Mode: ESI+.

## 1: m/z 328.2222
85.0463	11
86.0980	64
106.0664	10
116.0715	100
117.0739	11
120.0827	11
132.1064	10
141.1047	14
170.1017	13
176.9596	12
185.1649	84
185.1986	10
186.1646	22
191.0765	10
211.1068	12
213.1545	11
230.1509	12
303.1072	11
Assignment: C16H30N3O4+; most likely C16H29N3O4 as [M+H]+. No structure assigned. Class: Carboxylic acids and derivatives. Observed at 99 s.
Chance of each structure for C16H29N3O4 [M+H]+: Ile-Val-Pro, CCC(C)C(N)C(=O)NC(C(=O)N1CCCC1C(=O)O)C(C)C: 15%; Leu-Val-Pro, CC(C)CC(N)C(=O)NC(C(=O)N1CCCC1C(=O)O)C(C)C: 13%; Val-Leu-Pro, CC(C)CC(NC(=O)C(N)C(C)C)C(=O)N1CCCC1C(=O)O: 11%; Val-Ile-Pro, CCC(C)C(NC(=O)C(N)C(C)C)C(=O)N1CCCC1C(=O)O: 10%; other: 51%
Peaks: m/z 86.0980 C5H12N+; m/z 106.0664 C7H8N+; m/z 116.0715 C5H10NO2+; m/z 120.0827 C8H10N+; m/z 185.1649 C10H21N2O+; m/z 211.1068 C10H15N2O3+; m/z 230.1509 C10H20N3O3+ loss of C6H10O

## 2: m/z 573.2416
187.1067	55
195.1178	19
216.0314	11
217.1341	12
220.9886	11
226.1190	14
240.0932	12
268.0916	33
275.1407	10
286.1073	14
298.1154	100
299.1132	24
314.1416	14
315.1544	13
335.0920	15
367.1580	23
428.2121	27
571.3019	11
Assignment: [2M+Na]+ of C14H17N3O3; a weak lead is Cyclo(S-Phe-S-Gln), NC(=O)CCC1NC(=O)C(Cc2ccccc2)NC1=O or something close to it. Class: Carboxylic acids and derivatives. This ion alone may not settle the call. Observed at 83 s.
Peaks: m/z 195.1178 C15H15+; m/z 240.0932 C5H14N5O6+

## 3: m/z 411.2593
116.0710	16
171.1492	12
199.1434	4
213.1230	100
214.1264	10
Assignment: Likely CC(C)C(N)C(=O)NC(C(=O)N1CCCC1C(=O)N1CCCC1C(=O)O)C(C)C or a close isomer (C20H34N4O5, [M+H]+). Class: Polypeptides. Observed at 113 s.
Chance of each structure for C20H34N4O5 [M+H]+: CC(C)C(N)C(=O)NC(C(=O)N1CCCC1C(=O)N1CCCC1C(=O)O)C(C)C: 78%; other: 22%
Peaks: m/z 116.0710 C5H10NO2+; m/z 171.1492 C9H19N2O+; m/z 199.1434 C10H19N2O2+; m/z 213.1230 C10H17N2O3+

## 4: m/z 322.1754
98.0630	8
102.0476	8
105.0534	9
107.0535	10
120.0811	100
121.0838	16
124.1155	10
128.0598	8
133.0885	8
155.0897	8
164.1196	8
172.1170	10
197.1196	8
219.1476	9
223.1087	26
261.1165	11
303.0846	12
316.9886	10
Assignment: C16H24N3O4+; most likely C16H23N3O4 as [M+H]+. No structure assigned. This scan alone may not settle the call. Observed at 85 s.
Peaks: m/z 120.0811 C8H10N+; m/z 164.1196 C9H14N3+; m/z 197.1196 C11H17O3+; m/z 223.1087 C11H15N2O3+ loss of C5H9NO

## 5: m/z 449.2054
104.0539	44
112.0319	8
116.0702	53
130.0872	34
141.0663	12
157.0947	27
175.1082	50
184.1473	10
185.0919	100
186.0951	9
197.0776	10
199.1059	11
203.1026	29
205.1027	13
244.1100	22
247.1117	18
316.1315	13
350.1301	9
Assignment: [M+H]+ of C18H32N4O7S; a weak lead is CSCCC(NC(=O)C(NC(=O)C(N)C(C)O)C(C)O)C(=O)N1CCCC1C(=O)O or something close to it. Class: Carboxylic acids and derivatives. Observed at 114 s.
Chance of each structure for C18H32N4O7S [M+H]+: CSCCC(NC(=O)C(NC(=O)C(N)C(C)O)C(C)O)C(=O)N1CCCC1C(=O)O: 56%; other: 44%
Peaks: m/z 104.0539 C4H10NS+; m/z 116.0702 C5H10NO2+; m/z 130.0872 C6H12NO2+; m/z 141.0663 C6H9N2O2+; m/z 175.1082 C7H15N2O3+; m/z 185.0919 C8H13N2O3+; m/z 197.0776 C5H13N2O6+; m/z 199.1059 C4H15N4O5+; m/z 203.1026 C8H15N2O4+; m/z 247.1117 C10H19N2O3S+; m/z 350.1301 C14H24NO7S+ loss of C4H9N3

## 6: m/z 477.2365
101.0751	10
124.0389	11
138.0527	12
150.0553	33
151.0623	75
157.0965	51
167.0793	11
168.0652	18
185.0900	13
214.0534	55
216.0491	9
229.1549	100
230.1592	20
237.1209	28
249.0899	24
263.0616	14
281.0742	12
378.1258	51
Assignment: C20H37N4O7S+; most likely C20H36N4O7S as [M+H]+. No structure assigned. Class: Polypeptides. This scan alone may not settle the call. Observed at 111 s.
Chance of each structure for C20H36N4O7S [M+H]+: CCC(C)C(NC(=O)C1CCCN1C(=O)C(CCS(C)=O)NC(=O)C(N)C(C)O)C(=O)O (in silico): 7%; CC(C)CC(NC(=O)C1CCCN1C(=O)C(CCS(C)=O)NC(=O)C(N)C(C)O)C(=O)O (in silico): 3%; other: 90%
Peaks: m/z 124.0389 C6H6NO2+; m/z 150.0553 C8H8NO2+; m/z 157.0965 C7H13N2O2+; m/z 168.0652 C8H10NO3+; m/z 214.0534 C9H12NO3S+; m/z 229.1549 C11H21N2O3+; m/z 237.1209 C7H17N4O5+

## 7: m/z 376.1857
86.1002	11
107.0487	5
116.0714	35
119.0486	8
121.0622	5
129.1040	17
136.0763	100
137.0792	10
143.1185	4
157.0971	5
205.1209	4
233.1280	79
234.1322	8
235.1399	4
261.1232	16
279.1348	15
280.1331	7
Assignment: [M+H]+ of C19H25N3O5; a weak lead is Pro-Tyr-Pro, O=C(NC(Cc1ccc(O)cc1)C(=O)N1CCCC1C(=O)O)C1CCCN1 or something close to it. Observed at 82 s.
Chance of each structure for C19H25N3O5 [M+H]+: Pro-Tyr-Pro, O=C(NC(Cc1ccc(O)cc1)C(=O)N1CCCC1C(=O)O)C1CCCN1: 61%; Tyr-Pro-Pro, NC(Cc1ccc(O)cc1)C(=O)N1CCCC1C(=O)N1CCCC1C(=O)O: 8%; other: 31%
Peaks: m/z 107.0487 C7H7O+; m/z 116.0714 C5H10NO2+; m/z 119.0486 C8H7O+; m/z 121.0622 C3H9N2O3+; m/z 129.1040 C6H13N2O+; m/z 136.0763 C8H10NO+; m/z 143.1185 C7H15N2O+; m/z 157.0971 C7H13N2O2+; m/z 233.1280 C13H17N2O2+; m/z 261.1232 C14H17N2O3+; m/z 279.1348 C14H19N2O4+ loss of C5H7NO

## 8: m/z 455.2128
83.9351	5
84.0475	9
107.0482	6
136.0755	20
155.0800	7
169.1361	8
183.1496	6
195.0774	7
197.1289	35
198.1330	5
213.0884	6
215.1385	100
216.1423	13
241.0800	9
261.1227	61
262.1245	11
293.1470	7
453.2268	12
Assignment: C20H31N4O8+; most likely C20H30N4O8 as [M+H]+. No structure assigned. Observed at 104 s.
Chance of each structure for C20H30N4O8 [M+H]+: CC(C)C(NC(=O)C1CCCN1C(=O)C(CCC(=O)O)NC(=O)C1CCC(=O)N1)C(=O)O (in silico): 13%; other: 87%
Peaks: m/z 136.0755 C8H10NO+; m/z 169.1361 C9H17N2O+; m/z 183.1496 C10H19N2O+; m/z 195.0774 C9H11N2O3+; m/z 197.1289 C10H17N2O2+; m/z 213.0884 C9H13N2O4+; m/z 215.1385 C10H19N2O3+; m/z 293.1470 C10H21N4O6+

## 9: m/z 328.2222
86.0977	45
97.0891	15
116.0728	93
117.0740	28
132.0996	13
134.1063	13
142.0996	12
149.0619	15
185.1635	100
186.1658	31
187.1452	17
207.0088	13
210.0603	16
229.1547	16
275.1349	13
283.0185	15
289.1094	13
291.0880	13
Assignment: Best ion formula, uncertain: C16H30N3O4+. Observed at 96 s.

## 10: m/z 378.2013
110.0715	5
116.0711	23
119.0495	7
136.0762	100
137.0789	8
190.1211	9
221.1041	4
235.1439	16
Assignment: Likely Tyr-Val-Pro, CC(C)C(NC(=O)C(N)Cc1ccc(O)cc1)C(=O)N1CCCC1C(=O)O or a close isomer (C19H27N3O5, [M+H]+). Observed at 108 s.
Chance of each structure for C19H27N3O5 [M+H]+: Tyr-Val-Pro, CC(C)C(NC(=O)C(N)Cc1ccc(O)cc1)C(=O)N1CCCC1C(=O)O: 77%; other: 23%
Peaks: m/z 110.0715 C5H8N3+; m/z 116.0711 C5H10NO2+; m/z 119.0495 C8H7O+; m/z 136.0762 C8H10NO+; m/z 235.1439 C13H19N2O2+

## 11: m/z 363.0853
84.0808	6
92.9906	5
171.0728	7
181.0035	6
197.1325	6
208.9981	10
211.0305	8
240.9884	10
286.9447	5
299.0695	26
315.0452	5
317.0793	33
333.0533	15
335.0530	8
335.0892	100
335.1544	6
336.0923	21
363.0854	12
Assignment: Best ion formula, uncertain: C21H15O6+. Observed at 99 s.
Peaks: m/z 299.0695 C20H11O3+ loss of CH2O2 + H2O; m/z 317.0793 C20H13O4+ loss of CH2O2; m/z 335.0530 C19H11O6+ loss of C2H4; m/z 335.0892 C20H15O5+ loss of CO; m/z 363.0854 C21H15O6+ precursor

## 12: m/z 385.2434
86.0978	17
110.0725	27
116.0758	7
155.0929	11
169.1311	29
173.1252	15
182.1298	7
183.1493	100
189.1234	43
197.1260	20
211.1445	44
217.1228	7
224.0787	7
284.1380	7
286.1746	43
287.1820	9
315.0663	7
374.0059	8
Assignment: Best ion formula, uncertain: C18H33N4O5+. Observed at 134 s.
Peaks: m/z 86.0978 C5H12N+; m/z 110.0725 C5H8N3+; m/z 155.0929 C6H11N4O+; m/z 182.1298 C9H16N3O+; m/z 183.1493 C10H19N2O+; m/z 189.1234 C8H17N2O3+; m/z 197.1260 C5H17N4O4+; m/z 211.1445 C11H19N2O2+; m/z 286.1746 C13H24N3O4+ loss of C5H9NO

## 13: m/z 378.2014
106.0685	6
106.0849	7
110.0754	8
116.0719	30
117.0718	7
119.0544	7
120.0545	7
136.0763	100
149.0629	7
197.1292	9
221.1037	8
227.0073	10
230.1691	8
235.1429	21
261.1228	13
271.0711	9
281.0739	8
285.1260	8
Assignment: C19H28N3O5+; most likely C19H27N3O5 as [M+H]+. No structure assigned. This scan alone may not settle the call. Observed at 90 s.
Chance of each structure for C19H27N3O5 [M+H]+: Tyr-Val-Pro, CC(C)C(NC(=O)C(N)Cc1ccc(O)cc1)C(=O)N1CCCC1C(=O)O: 15%; Val-Tyr-Pro, CC(C)C(N)C(=O)NC(Cc1ccc(O)cc1)C(=O)N1CCCC1C(=O)O: 15%; other: 70%
Peaks: m/z 106.0849 C4H12NO2+; m/z 116.0719 C5H10NO2+; m/z 117.0718 C9H9+; m/z 120.0545 C6H6N3+; m/z 136.0763 C8H10NO+; m/z 197.1292 C10H17N2O2+; m/z 261.1228 C14H17N2O3+; m/z 285.1260 C16H17N2O3+ loss of C3H11NO2

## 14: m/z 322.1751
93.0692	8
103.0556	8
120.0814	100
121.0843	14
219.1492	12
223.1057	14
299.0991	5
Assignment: C16H24N3O4+; most likely C16H23N3O4 as [M+H]+. No structure assigned. This scan alone may not settle the call. Observed at 89 s.
Peaks: m/z 93.0692 C7H9+; m/z 103.0556 C8H7+; m/z 120.0814 C8H10N+; m/z 219.1492 C13H19N2O+

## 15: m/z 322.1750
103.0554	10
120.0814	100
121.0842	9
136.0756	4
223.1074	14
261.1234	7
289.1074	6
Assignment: C16H24N3O4+; most likely C16H23N3O4 as [M+H]+. No structure assigned. This scan alone may not settle the call. Observed at 91 s.
Peaks: m/z 103.0554 C8H7+; m/z 120.0814 C8H10N+; m/z 136.0756 C8H10NO+; m/z 223.1074 C11H15N2O3+ loss of C5H9NO; m/z 261.1234 C14H17N2O3+ loss of C2H7NO

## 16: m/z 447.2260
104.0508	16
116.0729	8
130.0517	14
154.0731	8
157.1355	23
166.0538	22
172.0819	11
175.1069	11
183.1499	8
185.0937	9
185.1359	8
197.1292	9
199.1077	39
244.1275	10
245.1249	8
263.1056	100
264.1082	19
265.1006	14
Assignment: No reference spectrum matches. Formula: undetermined. Small ions: 116.0729 C5H10NO2+. Observed at 96 s.

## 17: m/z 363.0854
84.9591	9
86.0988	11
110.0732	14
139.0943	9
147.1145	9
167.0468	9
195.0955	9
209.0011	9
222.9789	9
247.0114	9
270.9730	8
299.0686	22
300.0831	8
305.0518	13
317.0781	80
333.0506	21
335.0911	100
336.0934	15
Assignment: Best ion formula, uncertain: C21H15O6+. This scan alone may not settle the call. Observed at 95 s.

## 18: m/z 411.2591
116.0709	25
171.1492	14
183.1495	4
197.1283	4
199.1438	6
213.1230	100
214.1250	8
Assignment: Likely CC(C)C(N)C(=O)NC(C(=O)N1CCCC1C(=O)N1CCCC1C(=O)O)C(C)C or a close isomer (C20H34N4O5, [M+H]+). Class: Polypeptides. Observed at 107 s.
Chance of each structure for C20H34N4O5 [M+H]+: CC(C)C(N)C(=O)NC(C(=O)N1CCCC1C(=O)N1CCCC1C(=O)O)C(C)C: 76%; other: 24%
Peaks: m/z 116.0709 C5H10NO2+; m/z 171.1492 C9H19N2O+; m/z 183.1495 C10H19N2O+; m/z 197.1283 C10H17N2O2+; m/z 199.1438 C10H19N2O2+; m/z 213.1230 C10H17N2O3+

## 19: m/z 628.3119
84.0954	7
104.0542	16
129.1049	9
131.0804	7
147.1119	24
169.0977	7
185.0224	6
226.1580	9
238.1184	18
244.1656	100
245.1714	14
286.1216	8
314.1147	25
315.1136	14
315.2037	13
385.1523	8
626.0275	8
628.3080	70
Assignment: C27H46N7O8S+; most likely C27H45N7O8S as [M+H]+. No structure assigned. Class: Polypeptides. This scan alone may not settle the call. Observed at 91 s.
Chance of each structure for C27H45N7O8S [M+H]+: CSCCC(NC(=O)C(C)NC(=O)C1CCC(=O)N1)C(=O)NC(C)C(=O)N1CCCC1C(=O)NC(CCCCN)C(=O)O (in silico): 16%; other: 84%
Peaks: m/z 104.0542 C4H10NS+; m/z 169.0977 C8H13N2O2+; m/z 238.1184 C11H16N3O3+; m/z 244.1656 C11H22N3O3+; m/z 628.3080 C27H46N7O8S+ precursor

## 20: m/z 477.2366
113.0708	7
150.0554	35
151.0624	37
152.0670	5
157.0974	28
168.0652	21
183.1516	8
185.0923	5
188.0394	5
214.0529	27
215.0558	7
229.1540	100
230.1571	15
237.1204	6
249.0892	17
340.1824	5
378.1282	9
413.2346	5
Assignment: C20H37N4O7S+; most likely C20H36N4O7S as [M+H]+. No structure assigned. Class: Polypeptides. Observed at 118 s.
Chance of each structure for C20H36N4O7S [M+H]+: CCC(C)C(NC(=O)C1CCCN1C(=O)C(CCS(C)=O)NC(=O)C(N)C(C)O)C(=O)O (in silico): 8%; CC(C)CC(NC(=O)C1CCCN1C(=O)C(CCS(C)=O)NC(=O)C(N)C(C)O)C(=O)O (in silico): 3%; other: 89%
Peaks: m/z 113.0708 C5H9N2O+; m/z 150.0554 C8H8NO2+; m/z 157.0974 C7H13N2O2+; m/z 168.0652 C8H10NO3+; m/z 183.1516 C10H19N2O+; m/z 185.0923 C8H13N2O3+; m/z 229.1540 C11H21N2O3+

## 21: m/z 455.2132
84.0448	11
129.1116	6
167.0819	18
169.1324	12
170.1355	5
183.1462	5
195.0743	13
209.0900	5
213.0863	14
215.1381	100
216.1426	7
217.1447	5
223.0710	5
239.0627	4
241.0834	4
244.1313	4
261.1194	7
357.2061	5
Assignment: Best ion formula, uncertain: C20H31N4O8+. Observed at 108 s.
Peaks: m/z 84.0448 C4H6NO+; m/z 167.0819 C8H11N2O2+; m/z 169.1324 C9H17N2O+; m/z 195.0743 C4H11N4O5+; m/z 209.0900 C5H13N4O5+; m/z 213.0863 C9H13N2O4+; m/z 215.1381 C10H19N2O3+; m/z 223.0710 C10H11N2O4+; m/z 241.0834 C10H13N2O5+; m/z 261.1194 C9H17N4O5+; m/z 357.2061 C17H29N2O6+ loss of C3H2N2O2

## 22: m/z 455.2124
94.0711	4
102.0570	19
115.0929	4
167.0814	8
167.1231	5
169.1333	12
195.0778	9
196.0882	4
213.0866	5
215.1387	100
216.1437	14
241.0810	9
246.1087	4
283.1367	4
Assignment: C20H31N4O8+; most likely C20H30N4O8 as [M+H]+. No structure assigned. This scan alone may not settle the call. Observed at 139 s.
Chance of each structure for C20H30N4O8 [M+H]+: CC(C)C(NC(=O)C1CCCN1C(=O)C(CCC(=O)O)NC(=O)C1CCC(=O)N1)C(=O)O (in silico): 13%; other: 87%
Peaks: m/z 102.0570 C4H8NO2+; m/z 167.0814 C8H11N2O2+; m/z 169.1333 C9H17N2O+; m/z 195.0778 C9H11N2O3+; m/z 196.0882 C12H10N3+; m/z 213.0866 C9H13N2O4+; m/z 215.1387 C10H19N2O3+; m/z 246.1087 C9H16N3O5+

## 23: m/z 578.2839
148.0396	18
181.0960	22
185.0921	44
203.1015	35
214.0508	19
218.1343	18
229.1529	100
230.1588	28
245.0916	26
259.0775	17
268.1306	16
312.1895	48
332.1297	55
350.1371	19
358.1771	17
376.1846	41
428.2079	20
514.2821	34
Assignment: C24H44N5O9S+; most likely C24H43N5O9S as [M+H]+. No structure assigned. Observed at 110 s.
Peaks: m/z 148.0396 C8H6NO2+; m/z 185.0921 C8H13N2O3+; m/z 229.1529 C11H21N2O3+; m/z 332.1297 C13H22N3O5S+

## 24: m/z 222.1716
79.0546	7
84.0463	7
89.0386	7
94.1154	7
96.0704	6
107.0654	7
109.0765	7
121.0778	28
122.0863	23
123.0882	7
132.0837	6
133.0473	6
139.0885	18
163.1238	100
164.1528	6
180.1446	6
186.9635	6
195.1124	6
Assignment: C11H20N5+; most likely C11H19N5 as [M+H]+. No structure assigned. This scan alone may not settle the call. Observed at 116 s.
Peaks: m/z 79.0546 C6H7+; m/z 89.0386 C7H5+; m/z 109.0765 C6H9N2+; m/z 121.0778 C7H9N2+; m/z 163.1238 C10H15N2+ loss of CH5N3

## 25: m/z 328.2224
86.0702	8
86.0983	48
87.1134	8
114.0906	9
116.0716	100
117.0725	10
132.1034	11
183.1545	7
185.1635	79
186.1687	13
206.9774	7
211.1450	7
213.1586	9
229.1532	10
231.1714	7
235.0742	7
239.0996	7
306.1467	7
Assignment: C16H30N3O4+; most likely C16H29N3O4 as [M+H]+. No structure assigned. Class: Carboxylic acids and derivatives. Observed at 104 s.
Chance of each structure for C16H29N3O4 [M+H]+: Val-Leu-Pro, CC(C)CC(NC(=O)C(N)C(C)C)C(=O)N1CCCC1C(=O)O: 25%; Val-Ile-Pro, CCC(C)C(NC(=O)C(N)C(C)C)C(=O)N1CCCC1C(=O)O: 10%; other: 65%
Peaks: m/z 86.0702 C3H8N3+; m/z 86.0983 C5H12N+; m/z 114.0906 C6H12NO+; m/z 116.0716 C5H10NO2+; m/z 132.1034 C6H14NO2+; m/z 185.1635 C10H21N2O+; m/z 211.1450 C11H19N2O2+; m/z 213.1586 C11H21N2O2+; m/z 229.1532 C11H21N2O3+ loss of C5H9NO; m/z 231.1714 C11H23N2O3+ loss of C5H7NO

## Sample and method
MS platform: maxis
Preparation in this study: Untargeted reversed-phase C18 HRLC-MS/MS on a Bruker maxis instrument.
Medium: CA-MHB
Run type: medium control
Study: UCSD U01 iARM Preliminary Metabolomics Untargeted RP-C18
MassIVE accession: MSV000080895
